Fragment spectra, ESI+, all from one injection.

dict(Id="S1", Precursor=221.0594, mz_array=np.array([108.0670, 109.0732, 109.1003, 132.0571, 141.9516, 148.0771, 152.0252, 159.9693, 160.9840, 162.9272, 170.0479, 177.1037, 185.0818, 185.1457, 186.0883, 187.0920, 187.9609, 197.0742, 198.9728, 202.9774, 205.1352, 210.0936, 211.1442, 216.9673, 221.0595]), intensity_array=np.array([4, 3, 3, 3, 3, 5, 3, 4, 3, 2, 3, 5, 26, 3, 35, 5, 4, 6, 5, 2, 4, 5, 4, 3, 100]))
Likely formula C10H9ClN4 ([M+H]+, ion C10H10ClN4+). A better scan would help confirm this. Confidence 0.92. It comes off at 0.9 min.
Fragment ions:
221.0595 C10H10ClN4+ precursor
185.0818 C10H9N4+
152.0252 C8H7ClN+
Possible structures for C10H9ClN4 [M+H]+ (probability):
0.19 4-N-(5-chloropyrimidin-2-yl)benzene-1,4-diamine, Nc1ccc(Nc2ncc(Cl)cn2)cc1
0.08 Nc1ccc(Nc2nccc(Cl)n2)cc1 (in silico)
0.03 4-N-(6-chloropyridazin-3-yl)benzene-1,4-diamine, Nc1ccc(Nc2ccc(Cl)nn2)cc1
0.70 not listed

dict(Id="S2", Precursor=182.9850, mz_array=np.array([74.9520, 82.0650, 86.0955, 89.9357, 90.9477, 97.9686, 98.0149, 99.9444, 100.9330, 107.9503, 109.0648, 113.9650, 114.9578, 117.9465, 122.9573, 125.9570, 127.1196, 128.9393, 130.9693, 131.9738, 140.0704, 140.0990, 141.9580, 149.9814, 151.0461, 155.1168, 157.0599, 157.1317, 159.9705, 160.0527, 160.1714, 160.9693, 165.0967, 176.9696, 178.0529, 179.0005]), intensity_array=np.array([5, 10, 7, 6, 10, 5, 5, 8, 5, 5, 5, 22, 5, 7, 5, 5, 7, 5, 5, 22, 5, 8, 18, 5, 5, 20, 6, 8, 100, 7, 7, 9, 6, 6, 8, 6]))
Likely inorganic or metal-containing ion. A better scan would help confirm this. Confidence 0.78. It comes off at 1.0 min.

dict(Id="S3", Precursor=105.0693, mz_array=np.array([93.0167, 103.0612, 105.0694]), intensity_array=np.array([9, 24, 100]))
Tentative composition C8H9+. A better scan would help confirm this. It comes off at 1.2 min.

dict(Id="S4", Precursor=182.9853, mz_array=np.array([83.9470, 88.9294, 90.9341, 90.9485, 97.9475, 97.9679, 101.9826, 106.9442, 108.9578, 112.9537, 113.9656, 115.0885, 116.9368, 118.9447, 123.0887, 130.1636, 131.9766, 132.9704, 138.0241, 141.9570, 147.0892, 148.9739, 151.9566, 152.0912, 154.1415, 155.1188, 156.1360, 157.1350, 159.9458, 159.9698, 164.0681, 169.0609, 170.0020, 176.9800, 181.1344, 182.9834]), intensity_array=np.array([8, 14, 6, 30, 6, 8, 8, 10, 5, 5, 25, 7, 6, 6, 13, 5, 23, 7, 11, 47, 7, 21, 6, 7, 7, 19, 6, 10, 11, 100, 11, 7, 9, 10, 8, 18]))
Likely inorganic or metal-containing ion. A better scan would help confirm this. Confidence 0.78. It comes off at 1.4 min.

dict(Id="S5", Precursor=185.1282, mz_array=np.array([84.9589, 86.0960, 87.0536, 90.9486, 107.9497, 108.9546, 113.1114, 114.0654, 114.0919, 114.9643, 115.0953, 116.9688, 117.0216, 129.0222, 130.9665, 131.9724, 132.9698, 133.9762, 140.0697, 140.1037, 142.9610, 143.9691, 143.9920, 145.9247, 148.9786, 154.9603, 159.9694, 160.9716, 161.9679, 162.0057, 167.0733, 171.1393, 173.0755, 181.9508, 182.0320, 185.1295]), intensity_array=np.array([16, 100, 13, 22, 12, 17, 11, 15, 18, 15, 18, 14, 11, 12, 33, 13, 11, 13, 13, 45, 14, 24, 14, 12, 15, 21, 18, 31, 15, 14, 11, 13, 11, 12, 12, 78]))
Tentative composition C9H17N2O2+. Some main peaks are unassigned, so the spectrum may be mixed. It comes off at 1.4 min.

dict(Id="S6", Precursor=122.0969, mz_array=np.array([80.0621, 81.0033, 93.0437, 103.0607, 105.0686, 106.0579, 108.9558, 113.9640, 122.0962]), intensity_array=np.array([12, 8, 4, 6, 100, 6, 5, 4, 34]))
Composition C8H12N+; not identified further. Likely class: Benzene and substituted derivatives. A better scan would help confirm this. Confidence 0.98. It comes off at 1.7 min.
Fragment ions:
122.0962 C8H12N+ precursor
105.0686 C8H9+

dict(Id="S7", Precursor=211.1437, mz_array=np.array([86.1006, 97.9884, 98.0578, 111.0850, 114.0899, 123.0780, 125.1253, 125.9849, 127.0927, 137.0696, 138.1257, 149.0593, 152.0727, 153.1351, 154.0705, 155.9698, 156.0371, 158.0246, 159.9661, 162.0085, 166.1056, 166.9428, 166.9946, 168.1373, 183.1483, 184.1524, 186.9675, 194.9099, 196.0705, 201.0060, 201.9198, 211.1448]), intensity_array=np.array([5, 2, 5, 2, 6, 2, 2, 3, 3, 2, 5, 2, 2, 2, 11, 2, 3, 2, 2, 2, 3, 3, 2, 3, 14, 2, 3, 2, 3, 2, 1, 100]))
Tentatively Cyclo(proline-leucine), CC(C)CC1NC(=O)C2CCCN2C1=O or a related isomer (C11H18N2O2, [M+H]+). It comes off at 1.7 min.

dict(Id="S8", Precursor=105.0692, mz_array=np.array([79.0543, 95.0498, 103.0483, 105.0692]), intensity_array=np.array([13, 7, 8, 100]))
Tentative composition C8H9+. A better scan would help confirm this. It comes off at 1.7 min.

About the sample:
MS platform: maXis 4G
Sample: run type: blank
Title: AMG Bloom Attack
